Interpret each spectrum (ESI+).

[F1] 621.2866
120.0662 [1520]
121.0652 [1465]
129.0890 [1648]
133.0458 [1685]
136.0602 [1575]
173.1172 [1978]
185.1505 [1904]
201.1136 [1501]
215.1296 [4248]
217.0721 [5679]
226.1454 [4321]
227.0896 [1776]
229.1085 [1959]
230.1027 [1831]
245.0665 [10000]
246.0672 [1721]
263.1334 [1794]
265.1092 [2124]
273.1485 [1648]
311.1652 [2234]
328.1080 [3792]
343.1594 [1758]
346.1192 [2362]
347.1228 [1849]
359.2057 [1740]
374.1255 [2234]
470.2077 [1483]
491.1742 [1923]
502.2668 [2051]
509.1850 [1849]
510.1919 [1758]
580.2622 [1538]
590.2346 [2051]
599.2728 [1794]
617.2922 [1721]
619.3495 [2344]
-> No annotation. Eluted at 3.5 min.

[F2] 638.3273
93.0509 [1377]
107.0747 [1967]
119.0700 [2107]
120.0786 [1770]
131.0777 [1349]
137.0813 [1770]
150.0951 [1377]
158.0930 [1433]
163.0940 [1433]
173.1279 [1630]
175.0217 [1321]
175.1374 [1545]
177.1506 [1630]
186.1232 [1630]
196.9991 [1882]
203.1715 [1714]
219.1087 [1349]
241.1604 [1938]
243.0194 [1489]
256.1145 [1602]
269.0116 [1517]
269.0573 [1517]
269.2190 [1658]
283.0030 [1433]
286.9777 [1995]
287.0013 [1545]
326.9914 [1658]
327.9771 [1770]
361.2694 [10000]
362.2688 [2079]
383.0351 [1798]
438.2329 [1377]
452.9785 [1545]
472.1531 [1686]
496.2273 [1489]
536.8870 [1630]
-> Tentative composition C29H53NO12P+. A better scan would help confirm this. Eluted at 6.3 min.

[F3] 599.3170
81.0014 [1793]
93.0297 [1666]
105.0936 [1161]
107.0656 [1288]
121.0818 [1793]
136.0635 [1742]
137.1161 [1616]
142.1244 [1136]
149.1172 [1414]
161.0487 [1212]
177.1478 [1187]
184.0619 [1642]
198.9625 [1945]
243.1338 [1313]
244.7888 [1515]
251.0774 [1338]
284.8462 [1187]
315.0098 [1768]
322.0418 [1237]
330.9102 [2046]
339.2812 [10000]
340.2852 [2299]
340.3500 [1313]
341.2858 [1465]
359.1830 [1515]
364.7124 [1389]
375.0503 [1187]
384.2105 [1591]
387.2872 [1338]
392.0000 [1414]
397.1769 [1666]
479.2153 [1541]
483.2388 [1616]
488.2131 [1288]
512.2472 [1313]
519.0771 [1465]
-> Tentative composition C27H52O12P+. A better scan would help confirm this. Some main peaks are unassigned, so the spectrum may be mixed. Eluted at 6.6 min.

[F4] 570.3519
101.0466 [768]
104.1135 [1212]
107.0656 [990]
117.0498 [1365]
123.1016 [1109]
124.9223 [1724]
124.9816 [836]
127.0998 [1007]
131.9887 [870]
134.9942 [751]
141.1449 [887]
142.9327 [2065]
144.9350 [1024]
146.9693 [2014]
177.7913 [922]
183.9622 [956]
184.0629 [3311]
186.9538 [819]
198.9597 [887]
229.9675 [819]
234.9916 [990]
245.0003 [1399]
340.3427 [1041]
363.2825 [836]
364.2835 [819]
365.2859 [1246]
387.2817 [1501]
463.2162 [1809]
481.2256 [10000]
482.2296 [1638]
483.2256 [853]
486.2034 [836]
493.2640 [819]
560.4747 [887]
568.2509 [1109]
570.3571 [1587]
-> Tentative composition C30H53NO7P+. A better scan would help confirm this. Some main peaks are unassigned, so the spectrum may be mixed. Eluted at 6.7 min.

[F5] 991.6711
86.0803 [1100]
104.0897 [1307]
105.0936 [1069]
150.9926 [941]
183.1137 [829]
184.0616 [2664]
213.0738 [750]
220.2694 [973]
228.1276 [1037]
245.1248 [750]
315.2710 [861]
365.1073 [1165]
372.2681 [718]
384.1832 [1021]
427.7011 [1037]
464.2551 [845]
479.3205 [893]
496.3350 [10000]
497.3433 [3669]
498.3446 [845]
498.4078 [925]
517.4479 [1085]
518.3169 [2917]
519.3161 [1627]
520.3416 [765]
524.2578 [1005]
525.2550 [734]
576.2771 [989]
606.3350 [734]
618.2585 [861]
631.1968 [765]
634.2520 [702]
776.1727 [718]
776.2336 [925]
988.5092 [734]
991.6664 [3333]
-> Tentative composition C48H101N2O14P2+. Another ion of the same compound would help confirm this. (p = 0.57). Eluted at 6.8 min.

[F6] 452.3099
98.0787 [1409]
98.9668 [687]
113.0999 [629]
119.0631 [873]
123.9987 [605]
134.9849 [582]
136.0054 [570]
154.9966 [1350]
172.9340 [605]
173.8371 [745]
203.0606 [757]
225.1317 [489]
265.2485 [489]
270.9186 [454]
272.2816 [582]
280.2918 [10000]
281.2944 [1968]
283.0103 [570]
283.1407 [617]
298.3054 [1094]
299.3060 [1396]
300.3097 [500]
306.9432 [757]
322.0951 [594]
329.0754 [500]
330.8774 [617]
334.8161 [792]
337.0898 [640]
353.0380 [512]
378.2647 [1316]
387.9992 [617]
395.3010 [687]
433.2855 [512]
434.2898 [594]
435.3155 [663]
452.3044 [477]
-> Tentative composition C22H47NO6P+. A better scan would help confirm this. Some main peaks are unassigned, so the spectrum may be mixed. Eluted at 7.1 min.

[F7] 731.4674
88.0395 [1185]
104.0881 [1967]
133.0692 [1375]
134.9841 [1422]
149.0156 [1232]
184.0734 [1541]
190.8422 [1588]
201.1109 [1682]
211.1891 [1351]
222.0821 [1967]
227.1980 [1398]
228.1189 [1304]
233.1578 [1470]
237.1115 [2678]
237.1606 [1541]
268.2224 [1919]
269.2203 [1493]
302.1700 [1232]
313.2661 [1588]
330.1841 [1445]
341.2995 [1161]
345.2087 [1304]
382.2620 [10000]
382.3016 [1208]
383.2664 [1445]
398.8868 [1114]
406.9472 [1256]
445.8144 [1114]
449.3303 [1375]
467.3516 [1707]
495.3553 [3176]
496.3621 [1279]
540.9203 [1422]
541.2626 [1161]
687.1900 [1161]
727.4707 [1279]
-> C38H63N6O8+; most likely C38H62N6O8 as [M+H]+. No structure assigned. A better scan would help confirm this. (p = 0.73). Eluted at 7.3 min.
Structure candidates for C38H62N6O8 [M+H]+, most likely first: 10% CCCCCCCCCCCCCC(=O)NCC(=O)NC(CC(N)=O)C(=O)NC(C(=O)NC(Cc1ccccc1)C(=O)NC(C)C(=O)O)C(C)CC (in silico) | 90% other

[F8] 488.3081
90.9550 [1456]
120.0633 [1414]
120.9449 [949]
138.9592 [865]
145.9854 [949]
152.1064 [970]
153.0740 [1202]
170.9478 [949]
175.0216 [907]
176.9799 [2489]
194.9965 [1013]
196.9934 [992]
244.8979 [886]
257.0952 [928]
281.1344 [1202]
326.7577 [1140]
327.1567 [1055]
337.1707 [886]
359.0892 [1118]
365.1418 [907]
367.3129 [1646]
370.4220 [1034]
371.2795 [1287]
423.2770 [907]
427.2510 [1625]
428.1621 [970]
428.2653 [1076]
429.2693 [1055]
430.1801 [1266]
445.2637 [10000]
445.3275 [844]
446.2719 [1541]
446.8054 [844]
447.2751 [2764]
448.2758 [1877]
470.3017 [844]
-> Ion formula C23H48NNaO6P+; adduct and structure open. A better scan would help confirm this. Eluted at 7.5 min.

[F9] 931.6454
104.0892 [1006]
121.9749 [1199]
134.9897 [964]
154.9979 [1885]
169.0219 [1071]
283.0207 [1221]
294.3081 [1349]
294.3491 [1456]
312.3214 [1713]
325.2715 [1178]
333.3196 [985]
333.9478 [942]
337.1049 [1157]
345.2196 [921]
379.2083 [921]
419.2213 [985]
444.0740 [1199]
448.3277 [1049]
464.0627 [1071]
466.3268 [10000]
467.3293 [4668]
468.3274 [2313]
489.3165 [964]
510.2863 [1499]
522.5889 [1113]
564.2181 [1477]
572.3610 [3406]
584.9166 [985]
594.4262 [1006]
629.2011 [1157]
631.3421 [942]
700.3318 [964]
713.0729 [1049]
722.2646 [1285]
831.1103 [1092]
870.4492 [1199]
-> Tentative composition C46H97N2O12P2+. A better scan would help confirm this. (p = 0.54). Eluted at 7.6 min.

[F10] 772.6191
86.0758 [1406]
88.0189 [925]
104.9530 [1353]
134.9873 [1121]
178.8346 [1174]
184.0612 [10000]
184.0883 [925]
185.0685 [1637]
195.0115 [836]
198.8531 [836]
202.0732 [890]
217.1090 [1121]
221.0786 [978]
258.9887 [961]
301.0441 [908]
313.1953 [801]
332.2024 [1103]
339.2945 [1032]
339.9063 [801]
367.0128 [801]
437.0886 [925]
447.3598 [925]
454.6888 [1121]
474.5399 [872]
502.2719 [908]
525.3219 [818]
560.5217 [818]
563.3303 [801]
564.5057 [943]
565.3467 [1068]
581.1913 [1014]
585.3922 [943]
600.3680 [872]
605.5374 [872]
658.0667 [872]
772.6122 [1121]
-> Tentatively the lipid PC O-36:2 (C44H86NO7P, [M+H]+). A better scan would help confirm this. (p = 0.69). Eluted at 8.0 min.

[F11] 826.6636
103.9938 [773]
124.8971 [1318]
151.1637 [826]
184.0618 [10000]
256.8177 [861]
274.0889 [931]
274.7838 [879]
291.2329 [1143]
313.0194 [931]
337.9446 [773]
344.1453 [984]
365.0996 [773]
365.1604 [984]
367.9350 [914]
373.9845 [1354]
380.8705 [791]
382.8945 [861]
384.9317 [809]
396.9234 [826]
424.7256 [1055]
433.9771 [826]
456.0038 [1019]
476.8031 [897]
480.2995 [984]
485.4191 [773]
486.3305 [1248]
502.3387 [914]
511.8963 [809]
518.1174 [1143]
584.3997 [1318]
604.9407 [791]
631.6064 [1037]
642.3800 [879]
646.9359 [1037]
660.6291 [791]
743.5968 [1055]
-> Tentative composition C48H93NO7P+. A better scan would help confirm this. Eluted at 8.0 min.

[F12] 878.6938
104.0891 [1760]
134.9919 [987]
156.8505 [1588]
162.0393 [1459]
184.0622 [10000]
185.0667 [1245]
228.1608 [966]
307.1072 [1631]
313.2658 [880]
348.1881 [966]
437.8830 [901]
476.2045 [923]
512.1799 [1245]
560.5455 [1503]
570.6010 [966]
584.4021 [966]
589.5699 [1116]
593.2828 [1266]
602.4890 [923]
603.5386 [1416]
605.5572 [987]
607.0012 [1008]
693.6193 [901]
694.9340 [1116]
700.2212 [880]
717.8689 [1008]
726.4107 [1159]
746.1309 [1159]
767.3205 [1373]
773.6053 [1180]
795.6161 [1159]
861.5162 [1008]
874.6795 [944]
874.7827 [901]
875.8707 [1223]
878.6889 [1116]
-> Tentative composition C52H97NO7P+. A better scan would help confirm this. Eluted at 8.1 min.

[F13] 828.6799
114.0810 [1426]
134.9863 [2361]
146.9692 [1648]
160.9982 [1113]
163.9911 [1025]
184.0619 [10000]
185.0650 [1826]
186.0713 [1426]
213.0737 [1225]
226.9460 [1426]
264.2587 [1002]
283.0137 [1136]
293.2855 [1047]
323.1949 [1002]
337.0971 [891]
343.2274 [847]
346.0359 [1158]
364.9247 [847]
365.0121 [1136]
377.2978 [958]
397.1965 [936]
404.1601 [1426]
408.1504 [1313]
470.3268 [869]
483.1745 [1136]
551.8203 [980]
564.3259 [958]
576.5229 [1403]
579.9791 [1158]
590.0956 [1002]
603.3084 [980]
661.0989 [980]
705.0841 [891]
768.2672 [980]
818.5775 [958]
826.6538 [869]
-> Tentative composition C48H95NO7P+. A better scan would help confirm this. Eluted at 8.1 min.

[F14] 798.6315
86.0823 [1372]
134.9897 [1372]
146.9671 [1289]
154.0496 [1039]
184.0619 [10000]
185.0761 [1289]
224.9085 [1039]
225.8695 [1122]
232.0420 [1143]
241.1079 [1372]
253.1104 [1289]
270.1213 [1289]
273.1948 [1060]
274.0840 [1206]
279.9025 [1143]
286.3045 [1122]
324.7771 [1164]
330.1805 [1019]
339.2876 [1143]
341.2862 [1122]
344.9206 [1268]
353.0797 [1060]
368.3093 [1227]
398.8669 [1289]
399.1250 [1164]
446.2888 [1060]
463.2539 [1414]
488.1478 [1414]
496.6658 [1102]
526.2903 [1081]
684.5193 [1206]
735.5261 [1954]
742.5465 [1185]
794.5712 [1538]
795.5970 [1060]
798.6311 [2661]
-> Tentative composition C46H89NO7P+. A better scan would help confirm this. Eluted at 8.2 min.

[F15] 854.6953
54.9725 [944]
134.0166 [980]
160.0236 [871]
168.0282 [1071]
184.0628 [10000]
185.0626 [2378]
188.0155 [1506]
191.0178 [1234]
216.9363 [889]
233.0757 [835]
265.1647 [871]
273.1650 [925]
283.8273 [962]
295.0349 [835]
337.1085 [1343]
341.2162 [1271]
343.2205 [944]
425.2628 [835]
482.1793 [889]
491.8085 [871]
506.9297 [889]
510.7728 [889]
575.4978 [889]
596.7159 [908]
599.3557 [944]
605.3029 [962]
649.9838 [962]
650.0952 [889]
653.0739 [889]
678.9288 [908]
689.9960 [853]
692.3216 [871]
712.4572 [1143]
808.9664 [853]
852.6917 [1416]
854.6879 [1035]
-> Tentative composition C50H97NO7P+. A better scan would help confirm this. Some main peaks are unassigned, so the spectrum may be mixed. Eluted at 8.2 min.

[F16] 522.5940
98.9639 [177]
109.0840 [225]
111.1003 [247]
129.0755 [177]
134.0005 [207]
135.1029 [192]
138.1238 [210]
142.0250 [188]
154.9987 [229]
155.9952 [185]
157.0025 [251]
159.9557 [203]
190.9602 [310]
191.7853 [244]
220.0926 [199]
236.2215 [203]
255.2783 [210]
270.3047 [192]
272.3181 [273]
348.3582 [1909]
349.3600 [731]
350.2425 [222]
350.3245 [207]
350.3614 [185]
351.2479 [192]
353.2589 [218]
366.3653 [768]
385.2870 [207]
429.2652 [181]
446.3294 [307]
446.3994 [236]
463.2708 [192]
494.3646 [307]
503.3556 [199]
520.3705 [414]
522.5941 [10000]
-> Tentative composition C36H76N+. A better scan would help confirm this. Eluted at 8.4 min.

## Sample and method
Source: Homo sapiens
MS platform: maXis
Study design: Cross-sectional and some longitudinal sputum samples from adult patients were profiled by untargeted LC-MS/MS to relate sputum metabolome to disease severity and microbiome. Samples were extracted with ethyl acetate/methanol and with ethanol.
Sample metadata: method: C18 reversed-phase, positive ESI, maXis qTOF; material: sputum
Title: Cross Sectional CF Sputum Samples
